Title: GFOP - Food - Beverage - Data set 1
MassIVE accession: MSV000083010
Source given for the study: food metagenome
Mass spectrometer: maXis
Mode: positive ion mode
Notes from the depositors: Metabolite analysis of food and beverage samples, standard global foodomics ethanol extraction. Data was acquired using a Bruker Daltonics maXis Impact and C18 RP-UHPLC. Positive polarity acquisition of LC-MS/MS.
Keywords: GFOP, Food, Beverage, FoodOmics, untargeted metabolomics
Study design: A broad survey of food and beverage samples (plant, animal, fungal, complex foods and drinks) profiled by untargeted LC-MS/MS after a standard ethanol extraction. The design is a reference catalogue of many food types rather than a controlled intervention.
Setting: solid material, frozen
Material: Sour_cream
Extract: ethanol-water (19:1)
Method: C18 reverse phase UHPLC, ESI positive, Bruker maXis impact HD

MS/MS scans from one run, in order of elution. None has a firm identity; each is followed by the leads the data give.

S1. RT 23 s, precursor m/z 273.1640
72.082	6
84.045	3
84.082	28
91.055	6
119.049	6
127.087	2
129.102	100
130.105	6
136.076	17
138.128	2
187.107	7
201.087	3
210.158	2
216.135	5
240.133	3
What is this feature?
By mass alone: 84.082 C5H10N+. Commonly read as 84.082 (lysine or pipecolate immonium), though other structures fit. Formula candidates: C13H25N2O2S+ 0.09. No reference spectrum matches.

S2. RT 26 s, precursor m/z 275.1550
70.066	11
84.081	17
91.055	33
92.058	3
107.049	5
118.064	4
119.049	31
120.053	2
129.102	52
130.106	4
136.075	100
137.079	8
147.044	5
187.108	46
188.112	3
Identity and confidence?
By mass alone: 91.055 C7H7+, 84.081 C5H10N+. Commonly read as 91.055 (benzyl or tropylium), 84.081 (lysine or pipecolate immonium), though other structures fit. Formula: undetermined. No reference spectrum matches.

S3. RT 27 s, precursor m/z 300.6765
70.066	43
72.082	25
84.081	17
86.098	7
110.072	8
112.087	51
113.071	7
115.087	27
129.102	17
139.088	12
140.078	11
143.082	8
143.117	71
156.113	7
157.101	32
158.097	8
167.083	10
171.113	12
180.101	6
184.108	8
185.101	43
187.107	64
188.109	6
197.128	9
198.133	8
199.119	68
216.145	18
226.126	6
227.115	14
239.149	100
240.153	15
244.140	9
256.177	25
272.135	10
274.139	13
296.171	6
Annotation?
By mass alone: 84.081 C5H10N+. Commonly read as 84.081 (lysine or pipecolate immonium), though other structures fit. Formula: undetermined. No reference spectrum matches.

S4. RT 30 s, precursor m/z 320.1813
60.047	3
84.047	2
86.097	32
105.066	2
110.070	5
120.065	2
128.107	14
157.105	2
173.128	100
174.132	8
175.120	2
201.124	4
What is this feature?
C13H26N3O6+; most likely C13H25N3O6 as [M+H]+. No structure assigned.
Annotated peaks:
- m/z 86.097 C5H12N+
- m/z 128.107 C7H14NO+
- m/z 173.128 C8H17N2O2+
Structure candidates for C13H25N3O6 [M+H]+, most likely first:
- 0.30 Ser-Ile-Thr, CCC(C)C(NC(=O)C(N)CO)C(=O)NC(C(=O)O)C(C)O
- 0.07 Ser-Leu-Thr, CC(C)CC(NC(=O)C(N)CO)C(=O)NC(C(=O)O)C(C)O
- 0.63 other

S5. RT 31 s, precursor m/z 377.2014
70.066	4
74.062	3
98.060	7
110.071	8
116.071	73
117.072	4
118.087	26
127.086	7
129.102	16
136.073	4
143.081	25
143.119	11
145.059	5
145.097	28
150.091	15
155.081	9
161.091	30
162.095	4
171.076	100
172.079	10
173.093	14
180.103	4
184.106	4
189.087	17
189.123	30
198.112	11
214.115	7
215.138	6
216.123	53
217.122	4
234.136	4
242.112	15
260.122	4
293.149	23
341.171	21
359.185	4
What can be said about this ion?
Tentative composition C15H29N4O7+.
Annotated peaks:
- m/z 70.066 C4H8N+
- m/z 98.060 C5H8NO+
- m/z 110.071 C5H8N3+
- m/z 116.071 C5H10NO2+
- m/z 118.087 C5H12NO2+
- m/z 127.086 C6H11N2O+
- m/z 129.102 C6H13N2O+
- m/z 143.081 C6H11N2O2+
- m/z 143.119 C7H15N2O+
- m/z 145.097 C6H13N2O2+
- m/z 150.091 C9H12NO+
- m/z 155.081 C7H11N2O2+
- m/z 161.091 C6H13N2O3+
- m/z 171.076 C7H11N2O3+
- m/z 173.093 C7H13N2O3+
- m/z 189.087 C7H13N2O4+
- m/z 189.123 C8H17N2O3+
- m/z 198.112 C8H14N4O2+•
- m/z 216.123 C10H18NO4+
Structure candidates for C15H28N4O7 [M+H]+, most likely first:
- 0.15 CC(NC(=O)C(NC(=O)C(N)CO)C(C)O)C(=O)NC(C(=O)O)C(C)C (in silico)
- 0.85 other

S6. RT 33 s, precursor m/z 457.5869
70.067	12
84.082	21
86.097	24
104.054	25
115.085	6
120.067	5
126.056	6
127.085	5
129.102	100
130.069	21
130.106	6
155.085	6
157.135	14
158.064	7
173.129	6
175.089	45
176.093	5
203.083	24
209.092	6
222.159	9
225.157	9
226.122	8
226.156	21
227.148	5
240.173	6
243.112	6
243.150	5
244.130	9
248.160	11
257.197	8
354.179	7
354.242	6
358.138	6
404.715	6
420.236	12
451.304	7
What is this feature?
By mass alone: 155.085 C12H11+, 126.056 C6H8NO2+, 86.097 C5H12N+. Commonly read as 86.097 (leucine or isoleucine immonium), though other structures fit. Formula: undetermined. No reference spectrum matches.

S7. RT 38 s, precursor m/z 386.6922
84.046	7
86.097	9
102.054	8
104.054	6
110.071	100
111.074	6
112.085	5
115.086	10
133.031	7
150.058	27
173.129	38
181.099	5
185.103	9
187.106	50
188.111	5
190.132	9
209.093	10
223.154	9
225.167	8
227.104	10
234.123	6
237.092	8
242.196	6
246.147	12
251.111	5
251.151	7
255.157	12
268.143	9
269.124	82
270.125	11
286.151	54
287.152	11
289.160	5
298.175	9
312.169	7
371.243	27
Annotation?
By mass alone: 173.129 C8H17N2O2+, 110.071 C5H8N3+, 86.097 C5H12N+. Commonly read as 110.071 (histidine immonium), though other structures fit. Formula: undetermined. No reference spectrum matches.

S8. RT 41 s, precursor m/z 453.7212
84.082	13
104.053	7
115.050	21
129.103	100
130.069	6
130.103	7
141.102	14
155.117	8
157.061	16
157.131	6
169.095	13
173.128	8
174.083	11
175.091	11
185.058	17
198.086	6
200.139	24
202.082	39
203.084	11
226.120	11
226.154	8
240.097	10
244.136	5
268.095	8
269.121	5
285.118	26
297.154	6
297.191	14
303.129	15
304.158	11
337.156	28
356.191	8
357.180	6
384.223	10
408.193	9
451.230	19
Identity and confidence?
By mass alone: 157.061 C6H9N2O3+, 129.103 C6H13N2O+, 115.050 C4H7N2O2+. Formula: undetermined. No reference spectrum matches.

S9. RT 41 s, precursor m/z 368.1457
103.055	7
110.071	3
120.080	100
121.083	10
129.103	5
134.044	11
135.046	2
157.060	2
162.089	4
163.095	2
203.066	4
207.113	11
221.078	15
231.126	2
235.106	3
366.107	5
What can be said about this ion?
Tentatively Phe-Ser-Asp, NC(Cc1ccccc1)C(=O)NC(CO)C(=O)NC(CC(=O)O)C(=O)O or a related isomer (C16H21N3O7, [M+H]+). Class: Polypeptides.
Annotated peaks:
- m/z 103.055 C8H7+
- m/z 120.080 C8H10N+
- m/z 203.066 C7H11N2O5+
- m/z 207.113 C11H15N2O2+
Structure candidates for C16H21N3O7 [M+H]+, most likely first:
- 0.54 Phe-Ser-Asp, NC(Cc1ccccc1)C(=O)NC(CO)C(=O)NC(CC(=O)O)C(=O)O
- 0.46 other

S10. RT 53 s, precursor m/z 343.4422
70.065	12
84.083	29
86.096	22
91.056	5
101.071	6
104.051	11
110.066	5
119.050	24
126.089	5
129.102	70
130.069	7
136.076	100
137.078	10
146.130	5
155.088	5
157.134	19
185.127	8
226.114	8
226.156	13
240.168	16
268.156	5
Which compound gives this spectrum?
By mass alone: 136.076 C8H10NO+, 101.071 C4H9N2O+, 86.096 C5H12N+, 70.065 C4H8N+. Commonly read as 136.076 (tyrosine immonium), 86.096 (leucine or isoleucine immonium), though other structures fit. Formula: undetermined. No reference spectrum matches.

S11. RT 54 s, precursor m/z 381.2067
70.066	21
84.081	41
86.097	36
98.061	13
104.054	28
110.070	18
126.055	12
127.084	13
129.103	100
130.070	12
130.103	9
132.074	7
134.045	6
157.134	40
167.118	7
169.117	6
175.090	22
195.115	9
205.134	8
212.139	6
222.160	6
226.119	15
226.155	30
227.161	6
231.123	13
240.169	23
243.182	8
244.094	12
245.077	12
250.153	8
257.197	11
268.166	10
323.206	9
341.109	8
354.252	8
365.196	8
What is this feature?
By mass alone: 157.134 C8H17N2O+, 129.103 C6H13N2O+, 98.061 C5H8NO+, 86.097 C5H12N+, 84.081 C5H10N+. Commonly read as 86.097 (leucine or isoleucine immonium), 84.081 (lysine or pipecolate immonium), though other structures fit. Formula: undetermined. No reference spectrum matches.

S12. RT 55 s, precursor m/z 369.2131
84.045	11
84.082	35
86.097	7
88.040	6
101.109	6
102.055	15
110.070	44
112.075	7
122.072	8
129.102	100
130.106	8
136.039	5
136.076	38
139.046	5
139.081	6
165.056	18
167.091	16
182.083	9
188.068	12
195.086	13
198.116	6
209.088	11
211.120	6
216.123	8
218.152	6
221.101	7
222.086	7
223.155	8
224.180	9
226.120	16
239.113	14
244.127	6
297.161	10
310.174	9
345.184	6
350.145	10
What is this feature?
C17H29N4O5+; most likely C17H28N4O5 as [M+H]+. No structure assigned.
Annotated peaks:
- m/z 84.045 C4H6NO+
- m/z 84.082 C5H10N+
- m/z 86.097 C5H12N+
- m/z 88.040 C3H6NO2+
- m/z 102.055 C4H8NO2+
- m/z 129.102 C6H13N2O+
- m/z 136.039 C7H6NO2+
- m/z 136.076 C8H10NO+
- m/z 167.091 C6H15O5+
- m/z 209.088 C5H13N4O5+
- m/z 211.120 C9H15N4O2+
- m/z 216.123 C10H18NO4+
- m/z 226.120 C10H16N3O3+

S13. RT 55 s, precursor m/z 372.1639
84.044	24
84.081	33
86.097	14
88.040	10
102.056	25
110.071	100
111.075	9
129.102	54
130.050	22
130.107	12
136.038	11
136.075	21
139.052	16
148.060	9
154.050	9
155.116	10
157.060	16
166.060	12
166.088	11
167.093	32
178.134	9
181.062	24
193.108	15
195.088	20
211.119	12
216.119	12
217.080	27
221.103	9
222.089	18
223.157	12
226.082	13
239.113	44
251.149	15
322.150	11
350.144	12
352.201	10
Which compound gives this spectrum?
By mass alone: 154.050 C7H8NO3+, 130.050 C5H8NO3+, 110.071 C5H8N3+, 88.040 C3H6NO2+, 86.097 C5H12N+, 84.081 C5H10N+, 84.044 C4H6NO+. Commonly read as 110.071 (histidine immonium), 84.081 (lysine or pipecolate immonium), 84.044 (glutamate or glutamine fragment), though other structures fit. Formula: undetermined. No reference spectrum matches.

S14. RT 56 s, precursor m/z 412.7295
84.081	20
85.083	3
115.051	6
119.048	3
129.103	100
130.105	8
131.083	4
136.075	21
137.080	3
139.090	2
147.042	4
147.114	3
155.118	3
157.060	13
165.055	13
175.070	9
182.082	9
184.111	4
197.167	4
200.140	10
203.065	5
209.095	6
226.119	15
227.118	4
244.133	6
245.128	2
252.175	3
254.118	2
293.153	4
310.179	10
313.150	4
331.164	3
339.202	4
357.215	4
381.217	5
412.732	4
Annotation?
By mass alone: 129.103 C6H13N2O+, 84.081 C5H10N+. Commonly read as 84.081 (lysine or pipecolate immonium), though other structures fit. Formula: undetermined. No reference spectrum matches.

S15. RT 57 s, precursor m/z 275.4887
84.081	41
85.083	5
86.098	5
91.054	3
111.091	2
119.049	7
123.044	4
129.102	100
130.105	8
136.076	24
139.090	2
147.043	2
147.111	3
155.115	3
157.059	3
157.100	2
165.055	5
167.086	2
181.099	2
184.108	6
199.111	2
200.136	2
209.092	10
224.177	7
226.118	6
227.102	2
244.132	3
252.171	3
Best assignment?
Formula: undetermined. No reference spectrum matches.
